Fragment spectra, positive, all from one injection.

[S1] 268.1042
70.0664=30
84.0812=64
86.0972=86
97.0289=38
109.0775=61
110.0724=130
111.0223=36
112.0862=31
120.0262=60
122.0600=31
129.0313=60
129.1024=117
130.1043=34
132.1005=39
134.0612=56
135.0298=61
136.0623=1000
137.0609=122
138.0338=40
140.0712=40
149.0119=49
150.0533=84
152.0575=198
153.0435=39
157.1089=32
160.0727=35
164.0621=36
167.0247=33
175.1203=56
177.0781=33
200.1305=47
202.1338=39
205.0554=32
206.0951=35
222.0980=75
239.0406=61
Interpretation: Likely formula C10H13N5O4 ([M+H]+, ion C10H14N5O4+). Retention time: 0.4 min.
Annotated peaks: 222.0980 = C9H12N5O2+; 152.0575 = C5H6N5O+; 136.0623 = C5H6N5+; 135.0298 = C5H3N4O+; 84.0812 = C5H10N+
Chance of each structure for C10H13N5O4 [M+H]+: Adenosine, Nc1ncnc2c1ncn2C1OC(CO)C(O)C1O (0.07); 2-(hydroxymethyl)-5-(2-imino-1H-purin-9-yl)oxolane-3,4-diol, N=c1nc2c(c[nH]1)ncn2C1OC(CO)C(O)C1O (0.03); something else (0.90)

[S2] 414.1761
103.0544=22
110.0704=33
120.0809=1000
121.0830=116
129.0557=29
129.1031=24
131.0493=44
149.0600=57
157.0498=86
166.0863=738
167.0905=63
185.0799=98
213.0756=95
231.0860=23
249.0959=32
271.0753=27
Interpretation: Best ion formula, uncertain: C19H28NO9+. Retention time: 0.5 min.
Annotated peaks: 213.0756 = C10H13O5+; 166.0863 = C9H12NO2+; 157.0498 = C7H9O4+; 149.0600 = C9H9O2+; 131.0493 = C9H7O+; 120.0809 = C8H10N+

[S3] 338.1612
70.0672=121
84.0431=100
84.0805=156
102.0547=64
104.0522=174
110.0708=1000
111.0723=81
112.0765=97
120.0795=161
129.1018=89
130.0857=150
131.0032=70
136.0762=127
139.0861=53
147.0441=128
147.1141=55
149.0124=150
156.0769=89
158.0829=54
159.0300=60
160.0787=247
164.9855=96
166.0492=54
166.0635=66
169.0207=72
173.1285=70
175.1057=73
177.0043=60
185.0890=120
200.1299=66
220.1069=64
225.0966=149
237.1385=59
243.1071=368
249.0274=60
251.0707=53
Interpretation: Low-mass fragments fit 173.1285 C8H17N2O2+, 156.0769 C6H10N3O2+, 136.0762 C8H10NO+, 112.0765 C6H10NO+, 110.0708 C5H8N3+, 102.0547 C4H8NO2+, 84.0805 C5H10N+. No confident formula. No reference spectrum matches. Retention time: 0.6 min.

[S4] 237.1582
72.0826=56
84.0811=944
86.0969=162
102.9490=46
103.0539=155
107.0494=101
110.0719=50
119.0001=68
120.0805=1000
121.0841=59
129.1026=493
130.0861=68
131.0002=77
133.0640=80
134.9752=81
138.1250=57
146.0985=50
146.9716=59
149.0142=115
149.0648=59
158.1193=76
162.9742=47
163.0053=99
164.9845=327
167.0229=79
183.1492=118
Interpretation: Low-mass fragments fit 129.1026 C6H13N2O+, 120.0805 C8H10N+, 107.0494 C7H7O+, 103.0539 C8H7+, 86.0969 C5H12N+, 84.0811 C5H10N+. No confident formula. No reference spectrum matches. Retention time: 0.6 min.

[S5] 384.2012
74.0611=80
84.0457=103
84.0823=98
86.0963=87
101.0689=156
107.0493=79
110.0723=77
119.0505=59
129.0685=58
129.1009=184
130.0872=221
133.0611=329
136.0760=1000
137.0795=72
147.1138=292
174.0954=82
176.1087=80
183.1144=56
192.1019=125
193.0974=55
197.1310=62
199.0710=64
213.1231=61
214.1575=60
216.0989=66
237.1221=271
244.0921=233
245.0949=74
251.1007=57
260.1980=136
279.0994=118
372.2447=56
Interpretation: Low-mass fragments fit 136.0760 C8H10NO+, 107.0493 C7H7O+, 86.0963 C5H12N+. No confident formula. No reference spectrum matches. Retention time: 1.3 min.

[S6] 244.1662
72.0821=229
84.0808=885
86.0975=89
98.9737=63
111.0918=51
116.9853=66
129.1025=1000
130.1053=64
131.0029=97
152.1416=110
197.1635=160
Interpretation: Likely formula C11H21N3O3 ([M+H]+, ion C11H22N3O3+). Retention time: 1.4 min.
Annotated peaks: 129.1025 = C6H13N2O+; 111.0918 = C6H11N2+; 84.0808 = C5H10N+
Chance of each structure for C11H21N3O3 [M+H]+: Lysylproline, NCCCCC(N)C(=O)N1CCCC1C(=O)O (0.23); prolyllysine, NCCCCC(NC(=O)C1CCCN1)C(=O)O (0.05); something else (0.72)

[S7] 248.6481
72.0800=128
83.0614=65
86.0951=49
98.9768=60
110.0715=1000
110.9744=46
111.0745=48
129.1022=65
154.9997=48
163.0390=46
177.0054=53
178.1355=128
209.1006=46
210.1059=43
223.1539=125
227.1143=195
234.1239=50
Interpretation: No confident formula. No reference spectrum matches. Retention time: 1.5 min.

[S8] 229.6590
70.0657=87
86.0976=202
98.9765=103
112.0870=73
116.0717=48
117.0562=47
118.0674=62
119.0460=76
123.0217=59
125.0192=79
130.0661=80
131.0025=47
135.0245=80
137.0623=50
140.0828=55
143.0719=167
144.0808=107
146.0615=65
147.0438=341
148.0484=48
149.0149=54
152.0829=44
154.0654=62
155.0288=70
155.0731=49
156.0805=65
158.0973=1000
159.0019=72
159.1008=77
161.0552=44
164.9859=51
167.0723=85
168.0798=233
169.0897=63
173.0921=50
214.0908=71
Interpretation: No confident formula. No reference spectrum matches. Retention time: 2.0 min.

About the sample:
Species: Malus domestica
MS platform: maXis
Sample: strain: Ribston Pippin; material: apple cider
